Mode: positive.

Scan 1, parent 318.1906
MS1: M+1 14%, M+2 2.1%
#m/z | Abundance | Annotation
118.066 | 100 | C8H8N+
129.068 | 37 | 
130.066 | 65 | C9H8N+
135.080 | 49 | C9H11O+
142.068 | 46 | 
143.073 | 36 | 
144.080 | 100 | C10H10N+
146.058 | 83 | 
157.083 | 38 | 
159.093 | 52 | 
170.062 | 43 | C11H8NO+
188.069 | 72 | 
202.087 | 55 | C12H12NO2+
263.067 | 45 | 
Result: Probably CAR 8:1;O2, C15H27NO6, as [M+H]+. This scan alone may not settle the call. Estimated probability 0.73. RT 135 s. Energy setting: 15.

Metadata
MS platform: Waters SYNAPT G2-S
